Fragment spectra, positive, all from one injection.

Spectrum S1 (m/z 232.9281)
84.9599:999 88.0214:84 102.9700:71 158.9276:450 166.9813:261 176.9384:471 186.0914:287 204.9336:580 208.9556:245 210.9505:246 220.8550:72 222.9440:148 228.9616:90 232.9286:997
Likely inorganic or metal-containing ion. RT 12 s.

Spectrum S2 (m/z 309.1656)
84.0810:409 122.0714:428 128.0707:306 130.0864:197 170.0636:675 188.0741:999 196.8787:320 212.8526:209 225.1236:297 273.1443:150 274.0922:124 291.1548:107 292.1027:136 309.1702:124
Tentative composition C12H25N2O7+. This scan alone may not settle the call. Much of the strong signal is not assigned to this ion. RT 16 s.

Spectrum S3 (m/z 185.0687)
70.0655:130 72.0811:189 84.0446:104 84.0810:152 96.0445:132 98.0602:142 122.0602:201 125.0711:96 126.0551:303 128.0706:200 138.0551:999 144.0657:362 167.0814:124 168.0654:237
Low-mass fragments fit 144.0657 C6H10NO3+, 84.0446 C4H6NO+, 72.0811 C4H10N+, 70.0655 C4H8N+. RT 16 s.

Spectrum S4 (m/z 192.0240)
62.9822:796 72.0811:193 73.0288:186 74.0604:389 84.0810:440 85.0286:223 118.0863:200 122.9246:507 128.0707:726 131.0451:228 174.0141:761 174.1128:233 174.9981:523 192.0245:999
Neutral losses: NH3 to 174.9981, H2O to 174.0141, C5H7NO3 to 62.9822. RT 17 s.

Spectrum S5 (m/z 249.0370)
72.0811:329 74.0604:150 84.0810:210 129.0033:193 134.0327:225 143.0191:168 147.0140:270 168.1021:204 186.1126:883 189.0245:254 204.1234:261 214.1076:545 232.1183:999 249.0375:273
Low-mass fragments fit 74.0604 C3H8NO+, 72.0811 C4H10N+. RT 17 s.

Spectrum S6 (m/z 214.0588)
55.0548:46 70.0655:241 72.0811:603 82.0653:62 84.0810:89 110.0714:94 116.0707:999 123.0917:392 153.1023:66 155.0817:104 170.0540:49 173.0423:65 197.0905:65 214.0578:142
Tentative composition C6H13KN3O3+. RT 18 s.
Peak formulas, by exact mass: m/z 55.0548 C4H7+; m/z 70.0655 C4H8N+; m/z 72.0811 C4H10N+; m/z 82.0653 C5H8N+; m/z 84.0810 C5H10N+; m/z 110.0714 C5H8N3+; m/z 116.0707 C5H10NO2+; m/z 214.0578 precursor
Ranked candidates for C6H13N3O3 [M+K]+: Citrulline, NC(=O)NCCCC(N)C(=O)O: 0.27; other: 0.73

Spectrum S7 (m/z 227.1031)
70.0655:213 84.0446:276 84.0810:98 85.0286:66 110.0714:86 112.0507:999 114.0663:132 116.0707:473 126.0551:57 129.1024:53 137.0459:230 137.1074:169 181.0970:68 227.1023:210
C10H15N2O4+; most likely C10H14N2O4 as [M+H]+. No structure assigned. RT 19 s.

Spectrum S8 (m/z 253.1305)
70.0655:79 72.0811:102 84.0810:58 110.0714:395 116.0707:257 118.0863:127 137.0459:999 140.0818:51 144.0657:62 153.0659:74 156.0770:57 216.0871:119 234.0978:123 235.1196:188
Tentative composition C11H17N4O3+. Class: Carboxylic acids and derivatives. RT 19 s.
Peak formulas, by exact mass: m/z 70.0655 C4H8N+; m/z 72.0811 C4H10N+; m/z 84.0810 C5H10N+; m/z 110.0714 C5H8N3+; m/z 116.0707 C5H10NO2+; m/z 118.0863 C5H12NO2+; m/z 137.0459 C5H5N4O+; m/z 140.0818 C6H10N3O+; m/z 144.0657 C6H10NO3+; m/z 153.0659 C7H9N2O2+; m/z 156.0770 C6H10N3O2+; m/z 235.1196 C11H15N4O2+
Ranked candidates for C11H16N4O3 [M+H]+: Histidylproline, NC(Cc1c[nH]cn1)C(=O)N1CCCC1C(=O)O: 0.21; other: 0.79

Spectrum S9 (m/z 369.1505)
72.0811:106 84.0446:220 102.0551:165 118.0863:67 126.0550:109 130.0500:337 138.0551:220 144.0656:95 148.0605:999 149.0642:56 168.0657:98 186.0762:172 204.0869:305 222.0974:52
C13H25N2O10+; most likely C13H21NO10 as [M+NH4]+. No structure assigned. This ion alone may not settle the call. RT 20 s.
Peak formulas, by exact mass: m/z 72.0811 C4H10N+; m/z 84.0446 C4H6NO+; m/z 102.0551 C4H8NO2+; m/z 118.0863 C5H12NO2+; m/z 126.0550 C6H8NO2+; m/z 130.0500 C5H8NO3+; m/z 138.0551 C7H8NO2+; m/z 144.0656 C6H10NO3+; m/z 148.0605 C5H10NO4+; m/z 168.0657 C8H10NO3+; m/z 186.0762 C8H12NO4+; m/z 204.0869 C8H14NO5+; m/z 222.0974 C8H16NO6+

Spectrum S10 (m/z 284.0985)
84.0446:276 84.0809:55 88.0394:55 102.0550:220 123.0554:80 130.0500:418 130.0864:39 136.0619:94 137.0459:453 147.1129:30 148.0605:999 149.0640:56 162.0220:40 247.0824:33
[M+H]+ of C10H13N5O5; best candidate, uncertain: Guanosine, Nc1nc2c(ncn2C2OC(CO)C(O)C2O)c(=O)[nH]1. This scan alone may not settle the call. RT 20 s.
Peak formulas, by exact mass: m/z 84.0446 C4H6NO+; m/z 84.0809 C5H10N+; m/z 88.0394 C3H6NO2+; m/z 102.0550 C4H8NO2+; m/z 123.0554 C6H7N2O+; m/z 130.0500 C5H8NO3+; m/z 136.0619 C5H6N5+; m/z 137.0459 C5H5N4O+; m/z 148.0605 C5H10NO4+
Ranked candidates for C10H13N5O5 [M+H]+: Guanosine, Nc1nc2c(ncn2C2OC(CO)C(O)C2O)c(=O)[nH]1: 0.55; other: 0.45

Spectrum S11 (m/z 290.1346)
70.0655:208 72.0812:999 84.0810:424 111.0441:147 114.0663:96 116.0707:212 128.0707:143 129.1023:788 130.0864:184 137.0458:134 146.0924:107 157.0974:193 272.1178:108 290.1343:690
Tentative composition C11H20N3O6+. RT 21 s.
Peak formulas, by exact mass: m/z 70.0655 C4H8N+; m/z 72.0812 C4H10N+; m/z 84.0810 C5H10N+; m/z 111.0441 C6H7O2+; m/z 114.0663 C4H8N3O+; m/z 116.0707 C5H10NO2+; m/z 128.0707 C6H10NO2+; m/z 129.1023 C6H13N2O+; m/z 130.0864 C6H12NO2+; m/z 146.0924 C5H12N3O2+; m/z 157.0974 C7H13N2O2+; m/z 290.1343 precursor

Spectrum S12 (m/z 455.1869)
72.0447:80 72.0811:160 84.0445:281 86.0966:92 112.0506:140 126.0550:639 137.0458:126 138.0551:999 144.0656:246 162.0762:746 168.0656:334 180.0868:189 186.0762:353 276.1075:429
[M+H]+ of C17H30N2O12; probably (NAG)(MUR)-None, CC(=O)NC1C(OC2C(CO)OC(O)C(N)C2OC(C)C(=O)O)OC(CO)C(O)C1O or a near isomer. Class: Organooxygen compounds. RT 21 s.
Peak formulas, by exact mass: m/z 72.0447 C3H6NO+; m/z 72.0811 C4H10N+; m/z 84.0445 C4H6NO+; m/z 86.0966 C5H12N+; m/z 126.0550 C6H8NO2+; m/z 138.0551 C7H8NO2+; m/z 144.0656 C6H10NO3+; m/z 162.0762 C6H12NO4+; m/z 168.0656 C8H10NO3+; m/z 180.0868 C6H14NO5+; m/z 186.0762 C8H12NO4+; m/z 276.1075 C11H18NO7+

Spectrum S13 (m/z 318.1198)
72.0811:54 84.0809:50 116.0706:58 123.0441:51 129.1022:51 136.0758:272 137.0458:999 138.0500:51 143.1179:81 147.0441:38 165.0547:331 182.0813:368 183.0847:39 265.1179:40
Low-mass fragments fit 116.0706 C5H10NO2+, 84.0809 C5H10N+, 72.0811 C4H10N+. RT 23 s.

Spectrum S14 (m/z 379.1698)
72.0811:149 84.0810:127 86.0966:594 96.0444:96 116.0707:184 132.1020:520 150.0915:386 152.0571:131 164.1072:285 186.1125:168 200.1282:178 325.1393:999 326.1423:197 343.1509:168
C15H27N2O9+; most likely C15H26N2O9 as [M+H]+. No structure assigned. RT 24 s.
Peak formulas, by exact mass: m/z 72.0811 C4H10N+; m/z 84.0810 C5H10N+; m/z 86.0966 C5H12N+; m/z 96.0444 C5H6NO+; m/z 116.0707 C5H10NO2+; m/z 132.1020 C6H14NO2+; m/z 150.0915 C9H12NO+; m/z 152.0571 C7H8N2O2+•; m/z 164.1072 C10H14NO+; m/z 186.1125 C9H16NO3+; m/z 200.1282 C10H18NO3+; m/z 325.1393 C15H21N2O6+; m/z 343.1509 C15H23N2O7+
Ranked candidates for C15H26N2O9 [M+H]+: CC(C)C(NCC1(O)OCC(O)C1O)C(=O)NC(CCC(=O)O)C(=O)O (in silico): 0.17; other: 0.83

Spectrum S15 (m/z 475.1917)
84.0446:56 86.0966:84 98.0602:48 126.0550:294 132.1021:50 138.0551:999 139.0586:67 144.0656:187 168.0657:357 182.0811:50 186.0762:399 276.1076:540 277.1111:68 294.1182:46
Tentative composition C19H28N6NaO7+. This ion alone may not settle the call. RT 24 s.
Peak formulas, by exact mass: m/z 84.0446 C4H6NO+; m/z 86.0966 C5H12N+; m/z 98.0602 C5H8NO+; m/z 126.0550 C6H8NO2+; m/z 132.1021 C6H14NO2+; m/z 138.0551 C7H8NO2+; m/z 144.0656 C6H10NO3+; m/z 168.0657 C8H10NO3+; m/z 182.0811 C9H12NO3+

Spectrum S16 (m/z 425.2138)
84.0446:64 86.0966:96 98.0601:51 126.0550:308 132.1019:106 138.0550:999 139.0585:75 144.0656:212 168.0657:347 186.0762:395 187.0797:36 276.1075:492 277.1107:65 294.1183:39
Low-mass fragments fit 144.0656 C6H10NO3+, 86.0966 C5H12N+, 84.0446 C4H6NO+. RT 25 s.

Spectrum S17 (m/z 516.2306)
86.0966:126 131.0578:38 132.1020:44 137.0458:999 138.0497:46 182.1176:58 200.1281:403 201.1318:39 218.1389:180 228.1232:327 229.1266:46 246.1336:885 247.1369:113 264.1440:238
Tentative composition C20H38NO14+. This scan alone may not settle the call. RT 25 s.
Peak formulas, by exact mass: m/z 86.0966 C5H12N+; m/z 132.1020 C6H14NO2+; m/z 182.1176 C10H16NO2+; m/z 200.1281 C10H18NO3+; m/z 218.1389 C10H20NO4+; m/z 228.1232 C11H18NO4+; m/z 246.1336 C11H20NO5+; m/z 264.1440 C11H22NO6+

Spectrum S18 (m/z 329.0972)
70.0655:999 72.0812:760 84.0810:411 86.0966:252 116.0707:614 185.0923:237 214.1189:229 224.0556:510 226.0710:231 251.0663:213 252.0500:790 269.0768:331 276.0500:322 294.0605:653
Tentative composition C13H17N2O8+. RT 26 s.
Peak formulas, by exact mass: m/z 70.0655 C4H8N+; m/z 72.0812 C4H10N+; m/z 84.0810 C5H10N+; m/z 86.0966 C5H12N+; m/z 116.0707 C5H10NO2+; m/z 185.0923 C8H13N2O3+; m/z 224.0556 C10H10NO5+; m/z 226.0710 C10H12NO5+; m/z 251.0663 C11H11N2O5+; m/z 252.0500 C11H10NO6+; m/z 269.0768 C11H13N2O6+; m/z 276.0500 C13H10NO6+; m/z 294.0605 C13H12NO7+

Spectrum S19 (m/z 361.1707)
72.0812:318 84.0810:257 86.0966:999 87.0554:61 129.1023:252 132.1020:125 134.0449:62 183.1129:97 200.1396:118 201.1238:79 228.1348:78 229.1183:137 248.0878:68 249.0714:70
C14H25N4O7+; most likely C14H24N4O7 as [M+H]+. No structure assigned. Class: Polypeptides. RT 27 s.
Peak formulas, by exact mass: m/z 72.0812 C4H10N+; m/z 84.0810 C5H10N+; m/z 86.0966 C5H12N+; m/z 87.0554 C3H7N2O+; m/z 129.1023 C6H13N2O+; m/z 132.1020 C6H14NO2+; m/z 134.0449 C4H8NO4+; m/z 183.1129 C9H15N2O2+; m/z 200.1396 C9H18N3O2+; m/z 201.1238 C9H17N2O3+; m/z 228.1348 C10H18N3O3+; m/z 229.1183 C10H17N2O4+; m/z 248.0878 C8H14N3O6+; m/z 249.0714 C8H13N2O7+
Ranked candidates for C14H24N4O7 [M+H]+: Leu-Asn-Asp, CC(C)CC(N)C(=O)NC(CC(N)=O)C(=O)NC(CC(=O)O)C(=O)O: 0.11; Ile-Asn-Asp, CCC(C)C(N)C(=O)NC(CC(N)=O)C(=O)NC(CC(=O)O)C(=O)O: 0.06; other: 0.83

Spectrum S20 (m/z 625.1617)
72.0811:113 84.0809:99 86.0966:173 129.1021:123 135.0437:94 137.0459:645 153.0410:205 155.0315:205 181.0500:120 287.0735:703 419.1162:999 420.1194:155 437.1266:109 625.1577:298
Low-mass fragments fit 86.0966 C5H12N+, 84.0809 C5H10N+, 72.0811 C4H10N+. Often a marker: 86.0966 (leucine or isoleucine immonium); isomers are possible. RT 27 s.

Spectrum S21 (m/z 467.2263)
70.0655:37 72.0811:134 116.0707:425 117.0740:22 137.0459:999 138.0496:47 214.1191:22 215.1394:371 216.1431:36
Low-mass fragments fit 116.0707 C5H10NO2+, 72.0811 C4H10N+. RT 27 s.

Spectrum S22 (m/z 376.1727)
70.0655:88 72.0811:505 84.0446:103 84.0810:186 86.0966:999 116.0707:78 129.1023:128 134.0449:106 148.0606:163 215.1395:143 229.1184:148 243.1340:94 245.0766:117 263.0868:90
[M+H]+ of C15H25N3O8; a weak lead is Ile-Glu-Asp, CCC(C)C(N)C(=O)NC(CCC(=O)O)C(=O)NC(CC(=O)O)C(=O)O or something close to it. Class: Polypeptides. RT 28 s.
Peak formulas, by exact mass: m/z 70.0655 C4H8N+; m/z 72.0811 C4H10N+; m/z 84.0446 C4H6NO+; m/z 84.0810 C5H10N+; m/z 86.0966 C5H12N+; m/z 116.0707 C5H10NO2+; m/z 129.1023 C6H13N2O+; m/z 134.0449 C4H8NO4+; m/z 148.0606 C5H10NO4+; m/z 215.1395 C10H19N2O3+; m/z 229.1184 C10H17N2O4+; m/z 243.1340 C11H19N2O4+; m/z 245.0766 C9H13N2O6+; m/z 263.0868 C9H15N2O7+
Ranked candidates for C15H25N3O8 [M+H]+: Ile-Glu-Asp, CCC(C)C(N)C(=O)NC(CCC(=O)O)C(=O)NC(CC(=O)O)C(=O)O: 0.33; Leu-Glu-Asp, CC(C)CC(N)C(=O)NC(CCC(=O)O)C(=O)NC(CC(=O)O)C(=O)O: 0.05; other: 0.62

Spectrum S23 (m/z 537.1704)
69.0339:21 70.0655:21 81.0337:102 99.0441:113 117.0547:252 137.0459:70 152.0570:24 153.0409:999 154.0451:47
Low-mass fragments fit 117.0547 C5H9O3+, 81.0337 C5H5O+. RT 28 s.

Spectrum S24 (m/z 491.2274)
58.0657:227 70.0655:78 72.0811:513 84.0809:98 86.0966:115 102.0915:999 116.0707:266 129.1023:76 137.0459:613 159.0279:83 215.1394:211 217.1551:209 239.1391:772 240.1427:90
Low-mass fragments fit 116.0707 C5H10NO2+, 86.0966 C5H12N+, 84.0809 C5H10N+, 72.0811 C4H10N+, 70.0655 C4H8N+, 58.0657 C3H8N+. RT 29 s.

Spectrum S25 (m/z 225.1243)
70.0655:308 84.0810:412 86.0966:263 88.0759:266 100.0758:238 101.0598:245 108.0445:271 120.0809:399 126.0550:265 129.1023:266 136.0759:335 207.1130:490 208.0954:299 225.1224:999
Tentative composition C11H17N2O3+. RT 29 s.
Peak formulas, by exact mass: m/z 70.0655 C4H8N+; m/z 84.0810 C5H10N+; m/z 86.0966 C5H12N+; m/z 88.0759 C4H10NO+; m/z 100.0758 C5H10NO+; m/z 101.0598 C5H9O2+; m/z 108.0445 C6H6NO+; m/z 120.0809 C8H10N+; m/z 126.0550 C6H8NO2+; m/z 129.1023 C6H13N2O+; m/z 136.0759 C8H10NO+; m/z 207.1130 C11H15N2O2+; m/z 225.1224 precursor

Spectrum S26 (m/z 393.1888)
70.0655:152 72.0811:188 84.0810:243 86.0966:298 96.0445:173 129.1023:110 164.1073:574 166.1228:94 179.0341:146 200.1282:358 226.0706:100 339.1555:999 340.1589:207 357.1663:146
C16H29N2O9+; most likely C16H28N2O9 as [M+H]+. No structure assigned. RT 30 s.
Peak formulas, by exact mass: m/z 70.0655 C4H8N+; m/z 72.0811 C4H10N+; m/z 84.0810 C5H10N+; m/z 86.0966 C5H12N+; m/z 96.0445 C5H6NO+; m/z 129.1023 C6H13N2O+; m/z 164.1073 C10H14NO+; m/z 166.1228 C10H16NO+; m/z 179.0341 C9H7O4+; m/z 200.1282 C10H18NO3+; m/z 339.1555 C16H23N2O6+; m/z 357.1663 C16H25N2O7+

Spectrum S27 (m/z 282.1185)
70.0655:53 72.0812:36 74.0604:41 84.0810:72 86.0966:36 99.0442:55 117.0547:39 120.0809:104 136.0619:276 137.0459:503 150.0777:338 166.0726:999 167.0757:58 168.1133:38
C11H16N5O4+; most likely C11H15N5O4 as [M+H]+. No structure assigned. Class: Purine nucleosides. RT 32 s.
Peak formulas, by exact mass: m/z 70.0655 C4H8N+; m/z 74.0604 C3H8NO+; m/z 84.0810 C5H10N+; m/z 99.0442 C5H7O2+; m/z 120.0809 C8H10N+; m/z 136.0619 C5H6N5+; m/z 137.0459 C5H5N4O+; m/z 150.0777 C6H8N5+; m/z 166.0726 C6H8N5O+

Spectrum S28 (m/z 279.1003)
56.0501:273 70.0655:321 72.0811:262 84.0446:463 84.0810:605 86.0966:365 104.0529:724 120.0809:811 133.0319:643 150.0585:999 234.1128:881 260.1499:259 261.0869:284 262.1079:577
[M+H]+ of C10H18N2O5S; probably gamma-Glutamylmethionine, CSCCC(NC(=O)CCC(N)C(=O)O)C(=O)O or a near isomer. Class: Carboxylic acids and derivatives. RT 34 s.
Peak formulas, by exact mass: m/z 56.0501 C3H6N+; m/z 70.0655 C4H8N+; m/z 72.0811 C4H10N+; m/z 84.0446 C4H6NO+; m/z 84.0810 C5H10N+; m/z 86.0966 C5H12N+; m/z 104.0529 C4H10NS+; m/z 120.0809 C8H10N+; m/z 133.0319 C5H9O2S+; m/z 150.0585 C5H12NO2S+
Ranked candidates for C10H18N2O5S [M+H]+: gamma-Glutamylmethionine, CSCCC(NC(=O)CCC(N)C(=O)O)C(=O)O: 0.26; other: 0.74

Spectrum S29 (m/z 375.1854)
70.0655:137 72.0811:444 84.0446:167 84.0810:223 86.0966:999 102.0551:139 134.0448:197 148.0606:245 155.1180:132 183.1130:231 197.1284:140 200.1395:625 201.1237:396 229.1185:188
Tentative composition C15H27N4O7+. RT 34 s.
Peak formulas, by exact mass: m/z 70.0655 C4H8N+; m/z 72.0811 C4H10N+; m/z 84.0446 C4H6NO+; m/z 84.0810 C5H10N+; m/z 86.0966 C5H12N+; m/z 102.0551 C4H8NO2+; m/z 134.0448 C4H8NO4+; m/z 148.0606 C5H10NO4+; m/z 155.1180 C8H15N2O+; m/z 183.1130 C9H15N2O2+; m/z 197.1284 C10H17N2O2+; m/z 200.1395 C9H18N3O2+; m/z 201.1237 C9H17N2O3+; m/z 229.1185 C10H17N2O4+

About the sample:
Organism or sample type: Mus musculus
Instrument: Q Exactive
Study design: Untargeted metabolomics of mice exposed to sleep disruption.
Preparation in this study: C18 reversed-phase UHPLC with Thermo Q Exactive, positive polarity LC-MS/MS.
Strain: C57BL/6N
Treatment: sleep disruption (group not specified)
Method: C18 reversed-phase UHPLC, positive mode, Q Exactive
Data set: ONR MouseStudy
Keywords: Sleep disruption
